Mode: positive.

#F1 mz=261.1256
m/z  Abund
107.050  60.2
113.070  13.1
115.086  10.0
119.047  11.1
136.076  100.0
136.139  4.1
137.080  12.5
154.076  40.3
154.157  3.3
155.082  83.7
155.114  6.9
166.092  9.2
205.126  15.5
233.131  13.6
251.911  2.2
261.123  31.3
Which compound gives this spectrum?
[M+H]+ of C14H16N2O3; probably cyclo(tyrosyl-prolyl), O=C1NC(Cc2ccc(O)cc2)C(=O)N2CCCC12 or a near isomer. Class: Carboxylic acids and derivatives. This scan alone may not settle the call. Elutes at 1.5 min.
Assigned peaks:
  261.123: C14H17N2O3+ (precursor)
  155.082: C7H11N2O2+
  136.076: C8H10NO+
  115.086: C5H11N2O+
  113.070: C5H9N2O+
  107.050: C7H7O+
Possible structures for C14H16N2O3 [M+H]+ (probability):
  cyclo(tyrosyl-prolyl), O=C1NC(Cc2ccc(O)cc2)C(=O)N2CCCC12, p=0.79
  none of these, p=0.21

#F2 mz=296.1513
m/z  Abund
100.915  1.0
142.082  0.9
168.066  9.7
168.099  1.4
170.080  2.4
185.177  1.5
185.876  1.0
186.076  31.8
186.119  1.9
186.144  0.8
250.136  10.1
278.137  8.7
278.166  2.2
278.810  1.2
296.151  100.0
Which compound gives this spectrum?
Ion C15H22NO5+, likely [M+H]+ of C15H21NO5; structure open. This scan alone may not settle the call. Elutes at 1.9 min.
Assigned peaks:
  296.151: C15H22NO5+ (precursor)
  278.137: C15H20NO4+ loss of H2O
  186.076: C8H12NO4+
  170.080: C8H12NO3+
  168.066: C8H10NO3+
Possible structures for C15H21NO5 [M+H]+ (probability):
  CC12OC(=O)C1(C(O)C1C=CCCC1)NC(=O)C2CCO, p=0.15
  CC12OCCC1C(=O)NC2(C(=O)O)C(O)C1C=CCCC1, p=0.06
  none of these, p=0.79

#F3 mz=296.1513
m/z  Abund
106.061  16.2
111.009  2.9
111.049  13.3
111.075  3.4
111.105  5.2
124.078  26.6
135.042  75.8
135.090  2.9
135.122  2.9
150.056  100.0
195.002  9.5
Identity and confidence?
Ion C15H22NO5+, likely [M+H]+ of C15H21NO5; structure open. This scan alone may not settle the call. Elutes at 1.9 min.
Assigned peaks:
  150.056: C8H8NO2+
Possible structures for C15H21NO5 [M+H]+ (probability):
  CC12OC(=O)C1(C(O)C1C=CCCC1)NC(=O)C2CCO, p=0.15
  CC12OCCC1C(=O)NC2(C(=O)O)C(O)C1C=CCCC1, p=0.06
  none of these, p=0.79

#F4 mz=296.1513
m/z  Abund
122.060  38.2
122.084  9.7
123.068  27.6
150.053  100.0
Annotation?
Ion formula probably C15H22NO5+. This scan alone may not settle the call. Elutes at 1.9 min.
Assigned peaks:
  123.068: C7H9NO+•
  122.060: C7H8NO+
Possible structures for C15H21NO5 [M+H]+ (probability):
  CC12OC(=O)C1(C(O)C1C=CCCC1)NC(=O)C2CCO, p=0.11
  CC12OCCC1C(=O)NC2(C(=O)O)C(O)C1C=CCCC1, p=0.04
  none of these, p=0.85

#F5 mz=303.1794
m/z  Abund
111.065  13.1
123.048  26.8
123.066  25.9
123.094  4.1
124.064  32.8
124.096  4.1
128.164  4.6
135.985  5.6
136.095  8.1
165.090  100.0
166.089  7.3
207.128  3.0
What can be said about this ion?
Ion formula probably C11H23N6O4+. This scan alone may not settle the call. Elutes at 2.0 min.
Assigned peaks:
  124.064: C6H8N2O+•
  123.066: C5H7N4+
  111.065: C4H7N4+

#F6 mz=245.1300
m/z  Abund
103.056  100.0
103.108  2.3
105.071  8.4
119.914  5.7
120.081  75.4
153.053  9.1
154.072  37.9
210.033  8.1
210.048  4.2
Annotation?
Ion formula C14H17N2O2+; adduct and structure open. Class: Carboxylic acids and derivatives. This scan alone may not settle the call. Elutes at 2.0 min.
Assigned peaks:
  154.072: C7H10N2O2+•
  120.081: C8H10N+

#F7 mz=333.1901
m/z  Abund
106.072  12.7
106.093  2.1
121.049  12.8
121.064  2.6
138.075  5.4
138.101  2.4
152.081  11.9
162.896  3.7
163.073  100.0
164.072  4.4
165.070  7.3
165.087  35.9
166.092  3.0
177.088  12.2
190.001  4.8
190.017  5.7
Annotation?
Ion C12H25N6O5+, likely [M+H]+ of C12H24N6O5; structure open. This scan alone may not settle the call. Elutes at 2.1 min.
Assigned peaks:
  152.081: C7H10N3O+
  121.049: C4H9O4+
Possible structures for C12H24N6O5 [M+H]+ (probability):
  COCN(COC)c1nc(NCO)nc(N(COC)COC)n1, p=0.42
  COCNc1nc(N(CO)COC)nc(N(COC)COC)n1, p=0.27
  none of these, p=0.31

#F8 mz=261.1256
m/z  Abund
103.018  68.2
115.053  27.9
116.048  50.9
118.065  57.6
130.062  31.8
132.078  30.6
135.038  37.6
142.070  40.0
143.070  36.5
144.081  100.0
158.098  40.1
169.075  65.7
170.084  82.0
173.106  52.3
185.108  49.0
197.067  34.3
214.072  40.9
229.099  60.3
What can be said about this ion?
Losses from the precursor: CH4O to 229.099. Fragments with one fitting formula: 144.081 C10H10N+. Ranked ion formulas (unconfirmed): C14H17N2O3+ 0.13. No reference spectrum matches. Elutes at 2.2 min.

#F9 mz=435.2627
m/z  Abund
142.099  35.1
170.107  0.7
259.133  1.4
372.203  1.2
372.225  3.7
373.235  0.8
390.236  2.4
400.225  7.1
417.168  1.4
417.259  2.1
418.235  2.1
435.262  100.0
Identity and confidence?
Losses from the precursor: H2O + NH3 to 400.225. Ranked ion formulas (unconfirmed): C20H40N2O6P+ 0.54; C22H35N4O5+ 0.13. Under C20H40N2O6P+: fragments: 418.235 C20H37NO6P+, 400.225 C20H35NO5P+. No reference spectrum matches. Elutes at 2.3 min.

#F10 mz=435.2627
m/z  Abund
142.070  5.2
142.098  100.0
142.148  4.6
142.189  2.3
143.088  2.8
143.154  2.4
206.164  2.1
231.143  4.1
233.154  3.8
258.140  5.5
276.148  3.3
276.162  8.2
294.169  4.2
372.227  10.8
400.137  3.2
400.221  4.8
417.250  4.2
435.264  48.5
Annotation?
Ranked ion formulas (unconfirmed): C22H35N4O5+ 0.10. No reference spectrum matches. Elutes at 2.3 min.

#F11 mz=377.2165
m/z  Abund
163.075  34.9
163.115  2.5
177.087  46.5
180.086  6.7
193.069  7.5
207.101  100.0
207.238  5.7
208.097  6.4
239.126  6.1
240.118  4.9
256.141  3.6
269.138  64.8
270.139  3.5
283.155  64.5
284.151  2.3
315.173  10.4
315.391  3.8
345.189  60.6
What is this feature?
Likely COCN(CO)c1nc(N(COC)COC)nc(N(COC)COC)n1 (C14H28N6O6, [M+H]+). Class: Organonitrogen compounds. Elutes at 2.4 min.
Assigned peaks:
  345.189: C13H25N6O5+ loss of CH4O
  269.138: C12H19N3O4+•
  240.118: C7H18N3O6+
  208.097: C11H14NO3+
  163.075: C10H11O2+
Possible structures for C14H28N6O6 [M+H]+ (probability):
  COCN(CO)c1nc(N(COC)COC)nc(N(COC)COC)n1, p=0.77
  COCN(COC)c1nc(N(COC)COC)nc(N(COC)OC)n1, p=0.05
  none of these, p=0.18

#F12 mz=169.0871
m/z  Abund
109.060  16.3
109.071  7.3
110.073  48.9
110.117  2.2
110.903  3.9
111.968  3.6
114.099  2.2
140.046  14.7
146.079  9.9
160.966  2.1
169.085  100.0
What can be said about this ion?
Ion C9H13O3+, likely [M+H]+ of C9H12O3; structure open. This scan alone may not settle the call. Elutes at 2.7 min.
Assigned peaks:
  169.085: C9H13O3+ (precursor)
  140.046: C7H8O3+•
Possible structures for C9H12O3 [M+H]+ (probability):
  CCCc1occc(=O)c1OC (in silico), p=0.06
  3-hydroxy-6-methyl-2-propylpyran-4-one, CCCc1oc(C)cc(=O)c1O, p=0.04
  none of these, p=0.90

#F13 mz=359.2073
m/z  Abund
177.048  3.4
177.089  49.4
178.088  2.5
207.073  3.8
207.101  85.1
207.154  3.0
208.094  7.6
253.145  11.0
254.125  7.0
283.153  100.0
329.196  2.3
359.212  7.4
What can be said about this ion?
Ion formula C14H27N6O5+; adduct and structure open. Elutes at 2.8 min.
Assigned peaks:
  283.153: C13H21N3O4+•
  254.125: C10H16N5O3+
Possible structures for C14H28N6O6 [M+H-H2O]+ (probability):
  COCN(CO)c1nc(N(COC)COC)nc(N(COC)COC)n1, p=0.30
  none of these, p=0.70

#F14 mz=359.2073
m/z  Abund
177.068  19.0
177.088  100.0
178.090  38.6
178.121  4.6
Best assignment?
Ion formula C14H27N6O5+; adduct and structure open. Class: Organonitrogen compounds. This scan alone may not settle the call. Elutes at 2.8 min.
Assigned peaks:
  177.088: C7H9N6+
Possible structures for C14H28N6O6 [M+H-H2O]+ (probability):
  COCN(CO)c1nc(N(COC)COC)nc(N(COC)COC)n1, p=0.30
  none of these, p=0.70

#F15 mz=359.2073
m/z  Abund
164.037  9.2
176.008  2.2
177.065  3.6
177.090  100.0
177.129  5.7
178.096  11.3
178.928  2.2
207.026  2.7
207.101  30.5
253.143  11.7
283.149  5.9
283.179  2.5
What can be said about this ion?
Ion formula C14H27N6O5+; adduct and structure open. Class: Organonitrogen compounds. Elutes at 2.8 min.
Assigned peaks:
  283.149: C11H19N6O3+ loss of C3H8O2
  253.143: C12H19N3O3+•
Possible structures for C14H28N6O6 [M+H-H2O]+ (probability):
  COCN(CO)c1nc(N(COC)COC)nc(N(COC)COC)n1, p=0.30
  none of these, p=0.70

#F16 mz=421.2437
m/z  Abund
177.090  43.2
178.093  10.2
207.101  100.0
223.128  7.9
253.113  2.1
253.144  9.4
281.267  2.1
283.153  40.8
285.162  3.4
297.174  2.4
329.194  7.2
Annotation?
Likely COCOCN(COC)c1nc(N(COC)COC)nc(N(COC)COC)n1 (C16H32N6O7, [M+H]+). Elutes at 2.9 min.
Assigned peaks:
  329.194: C13H25N6O4+ loss of C3H8O3
  223.128: C8H19N2O5+
  207.101: C12H15O3+
  177.090: C11H13O2+
Possible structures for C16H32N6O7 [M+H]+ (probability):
  COCOCN(COC)c1nc(N(COC)COC)nc(N(COC)COC)n1, p=0.75
  none of these, p=0.25

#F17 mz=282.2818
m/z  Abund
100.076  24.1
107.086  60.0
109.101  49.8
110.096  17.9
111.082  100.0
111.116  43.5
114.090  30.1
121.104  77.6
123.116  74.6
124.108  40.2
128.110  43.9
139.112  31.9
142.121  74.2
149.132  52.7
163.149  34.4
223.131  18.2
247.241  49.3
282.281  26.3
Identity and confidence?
Ion formula probably C18H36NO+. Elutes at 5.2 min.
Assigned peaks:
  282.281: C18H36NO+ (precursor)
  247.241: C18H31+ loss of H2O + NH3
  149.132: C11H17+
  139.112: C9H15O+
  123.116: C9H15+
  114.090: C6H12NO+
  111.116: C8H15+
  110.096: C7H12N+
  109.101: C8H13+
  107.086: C8H11+
  100.076: C5H10NO+

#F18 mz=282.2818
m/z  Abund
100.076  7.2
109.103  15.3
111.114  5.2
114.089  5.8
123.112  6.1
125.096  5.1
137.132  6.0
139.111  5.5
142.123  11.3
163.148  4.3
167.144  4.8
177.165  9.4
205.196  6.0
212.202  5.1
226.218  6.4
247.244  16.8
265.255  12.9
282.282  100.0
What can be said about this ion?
Losses from the precursor: NH3 to 265.255, H2O + NH3 to 247.244, C4H8 to 226.218. Fragments with one fitting formula: 167.144 C11H19O+, 142.123 C8H16NO+. No confident formula. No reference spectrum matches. Elutes at 5.2 min.

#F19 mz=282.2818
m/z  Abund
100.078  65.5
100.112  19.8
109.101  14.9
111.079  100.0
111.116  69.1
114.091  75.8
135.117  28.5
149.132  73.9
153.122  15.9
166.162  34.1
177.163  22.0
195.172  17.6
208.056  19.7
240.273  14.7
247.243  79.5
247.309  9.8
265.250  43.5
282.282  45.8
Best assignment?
Ion C18H36NO+, likely [M+H]+ of C18H35NO; structure open. Elutes at 5.2 min.
Assigned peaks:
  265.250: C18H33O+ loss of NH3
  247.243: C18H31+ loss of H2O + NH3
  149.132: C11H17+
  135.117: C10H15+
  114.091: C6H12NO+
  111.116: C8H15+
  111.079: C7H11O+
  109.101: C8H13+
  100.112: C6H14N+

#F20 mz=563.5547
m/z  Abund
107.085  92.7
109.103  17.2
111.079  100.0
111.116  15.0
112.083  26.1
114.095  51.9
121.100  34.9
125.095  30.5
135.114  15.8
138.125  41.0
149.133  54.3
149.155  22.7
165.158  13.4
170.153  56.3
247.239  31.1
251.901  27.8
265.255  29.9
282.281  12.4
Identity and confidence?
Tentatively the lipid FA 18:1 amide (C18H35NO, [2M+H]+). Another ion of the same compound would help confirm this. Elutes at 5.3 min.
Assigned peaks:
  247.239: C13H31N2O2+
  170.153: C10H20NO+
  149.133: C11H17+
  125.095: C8H13O+
  121.100: C9H13+
  111.116: C8H15+
  111.079: C7H11O+
  107.085: C8H11+

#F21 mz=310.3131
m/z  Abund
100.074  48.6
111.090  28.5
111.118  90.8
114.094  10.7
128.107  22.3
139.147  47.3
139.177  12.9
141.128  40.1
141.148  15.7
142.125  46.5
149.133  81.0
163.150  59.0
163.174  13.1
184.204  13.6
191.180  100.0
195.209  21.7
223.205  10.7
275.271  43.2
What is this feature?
Ion formula probably C20H40NO+. This scan alone may not settle the call. Much of the strong signal is not assigned to this ion. Elutes at 5.7 min.

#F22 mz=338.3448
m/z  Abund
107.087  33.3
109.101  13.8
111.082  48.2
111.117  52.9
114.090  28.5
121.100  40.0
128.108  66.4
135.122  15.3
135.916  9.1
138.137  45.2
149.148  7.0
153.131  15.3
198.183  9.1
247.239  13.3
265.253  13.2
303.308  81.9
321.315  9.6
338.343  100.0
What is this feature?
Ion formula probably C22H44NO+. Elutes at 6.1 min.

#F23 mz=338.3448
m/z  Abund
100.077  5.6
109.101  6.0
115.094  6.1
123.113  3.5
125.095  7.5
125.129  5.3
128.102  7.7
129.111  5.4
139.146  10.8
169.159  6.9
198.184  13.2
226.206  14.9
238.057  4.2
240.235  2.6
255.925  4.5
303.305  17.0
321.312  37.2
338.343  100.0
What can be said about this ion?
Ion formula probably C22H44NO+. Elutes at 6.2 min.

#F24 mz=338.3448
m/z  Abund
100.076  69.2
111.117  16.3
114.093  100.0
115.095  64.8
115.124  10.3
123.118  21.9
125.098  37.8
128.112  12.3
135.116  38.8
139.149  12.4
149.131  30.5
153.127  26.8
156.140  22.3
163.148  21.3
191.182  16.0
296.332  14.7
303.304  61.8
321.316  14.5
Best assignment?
Ion formula probably C22H44NO+. Elutes at 6.2 min.
Assigned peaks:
  321.316: C22H41O+ loss of NH3
  303.304: C22H39+ loss of H2O + NH3
  296.332: C20H42N+ loss of C2H2O
  163.148: C12H19+
  153.127: C10H17O+
  149.131: C11H17+
  135.116: C10H15+
  123.118: C9H15+
  111.117: C8H15+
  100.076: C5H10NO+

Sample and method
Sample origin: Salinispora tropica
MS platform: 6520 Quadrupole Time-of-Flight LC/MS
Preparation in this study: Cultures grown in A1 medium, extracted with ethyl acetate at day 7 and 12; LC-MS on an Agilent 6520 Q-TOF, positive ionization.
Sample: medium: A1 medium; setting: isolation site: Bahamas; strain: CNB_440; time: day 7; extract: ethyl acetate
Dataset: Salinispora chemotyping project
